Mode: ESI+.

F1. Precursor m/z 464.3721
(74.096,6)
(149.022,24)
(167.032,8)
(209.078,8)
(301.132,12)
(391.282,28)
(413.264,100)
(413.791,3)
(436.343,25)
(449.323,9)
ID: Composition C28H50NO4+; not identified further. A better scan would help confirm this. Some main peaks are unassigned, so the spectrum may be mixed. Retention time: 533 s.

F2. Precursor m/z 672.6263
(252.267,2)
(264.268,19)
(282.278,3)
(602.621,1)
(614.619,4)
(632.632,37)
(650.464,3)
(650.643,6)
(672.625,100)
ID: C42H83NNaO3+; most likely C42H83NO3 as [M+Na]+. No structure assigned. Class: Sphingolipids. Retention time: 543 s.
Fragment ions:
252.267: C17H34N+
264.268: C18H34N+
282.278: C18H36NO+
672.625: C42H83NNaO3+ precursor

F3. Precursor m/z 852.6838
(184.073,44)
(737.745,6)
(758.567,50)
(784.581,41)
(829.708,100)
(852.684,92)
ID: Tentative composition C50H95NO7P+. A better scan would help confirm this. Some main peaks are unassigned, so the spectrum may be mixed. Retention time: 545 s.

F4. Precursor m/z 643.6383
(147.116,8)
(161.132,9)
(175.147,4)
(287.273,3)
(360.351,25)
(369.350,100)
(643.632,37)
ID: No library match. Formula candidates: C44H83O2+ (63% of fragment height). Small ions: 161.132 C12H17+, 147.116 C11H15+. Retention time: 556 s.

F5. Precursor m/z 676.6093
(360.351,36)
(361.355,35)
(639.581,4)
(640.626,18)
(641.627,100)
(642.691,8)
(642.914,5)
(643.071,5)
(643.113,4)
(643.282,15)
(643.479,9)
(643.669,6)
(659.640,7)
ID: Likely inorganic or metal-containing ion. Retention time: 557 s.

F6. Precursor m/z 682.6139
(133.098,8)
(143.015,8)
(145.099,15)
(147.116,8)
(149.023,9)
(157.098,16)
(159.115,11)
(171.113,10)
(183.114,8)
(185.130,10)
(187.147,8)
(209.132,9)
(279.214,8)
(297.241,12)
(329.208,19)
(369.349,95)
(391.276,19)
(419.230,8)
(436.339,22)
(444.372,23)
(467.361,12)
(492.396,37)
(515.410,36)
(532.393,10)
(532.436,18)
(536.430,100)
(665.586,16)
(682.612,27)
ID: Composition C45H80NO3+; not identified further. A better scan would help confirm this. Some main peaks are unassigned, so the spectrum may be mixed. Retention time: 583 s.

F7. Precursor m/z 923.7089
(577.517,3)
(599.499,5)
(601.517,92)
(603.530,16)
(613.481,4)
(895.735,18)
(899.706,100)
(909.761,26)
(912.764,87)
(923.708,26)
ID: Composition C59H96NaO6+; not identified further. Another ion of the same compound would help confirm this. Retention time: 594 s.

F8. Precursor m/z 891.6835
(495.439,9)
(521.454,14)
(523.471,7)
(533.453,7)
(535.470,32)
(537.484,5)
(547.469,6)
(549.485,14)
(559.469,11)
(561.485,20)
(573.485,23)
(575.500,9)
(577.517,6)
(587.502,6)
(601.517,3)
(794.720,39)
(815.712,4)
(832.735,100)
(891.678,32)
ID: Composition C55H96KO6+; not identified further. Another ion of the same compound would help confirm this. Retention time: 605 s.

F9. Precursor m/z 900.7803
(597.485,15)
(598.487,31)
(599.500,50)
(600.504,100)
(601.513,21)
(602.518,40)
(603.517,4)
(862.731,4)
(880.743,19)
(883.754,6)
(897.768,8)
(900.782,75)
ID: Tentative composition C57H104NO6+. What was isolated is the M+2 isotope of that ion. Retention time: 605 s.

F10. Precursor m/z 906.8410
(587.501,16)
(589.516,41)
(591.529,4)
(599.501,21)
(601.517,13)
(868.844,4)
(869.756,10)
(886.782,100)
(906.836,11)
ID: Tentative composition C57H112NO6+. Some main peaks are unassigned, so the spectrum may be mixed. Retention time: 624 s.

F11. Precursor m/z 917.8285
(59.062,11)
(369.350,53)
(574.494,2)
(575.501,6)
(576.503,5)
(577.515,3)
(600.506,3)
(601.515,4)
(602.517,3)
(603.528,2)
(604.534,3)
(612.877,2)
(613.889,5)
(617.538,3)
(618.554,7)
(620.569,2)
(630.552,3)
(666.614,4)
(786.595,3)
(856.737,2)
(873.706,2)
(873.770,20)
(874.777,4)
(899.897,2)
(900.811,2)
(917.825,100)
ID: Tentative composition C58H110NO6+. Retention time: 642 s.

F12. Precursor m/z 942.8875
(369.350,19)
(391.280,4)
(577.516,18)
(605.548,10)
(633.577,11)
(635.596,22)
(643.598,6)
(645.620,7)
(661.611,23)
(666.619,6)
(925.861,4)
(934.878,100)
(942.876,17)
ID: Tentative composition C61H116NO5+. Retention time: 683 s.

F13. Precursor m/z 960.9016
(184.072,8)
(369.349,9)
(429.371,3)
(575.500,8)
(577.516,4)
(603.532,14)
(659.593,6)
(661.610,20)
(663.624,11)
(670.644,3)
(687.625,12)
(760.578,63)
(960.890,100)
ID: Composition C61H118NO6+; not identified further. Retention time: 686 s.
Fragment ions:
184.072: C9H12O4+•
369.349: C27H45+
429.371: C29H49O2+
575.500: C37H67O4+
577.516: C37H69O4+
603.532: C39H71O4+
659.593: C43H79O4+
661.610: C43H81O4+
663.624: C43H83O4+
687.625: C45H83O4+
960.890: C61H118NO6+ precursor

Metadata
Source: Homo sapiens
Material: plasma
Project: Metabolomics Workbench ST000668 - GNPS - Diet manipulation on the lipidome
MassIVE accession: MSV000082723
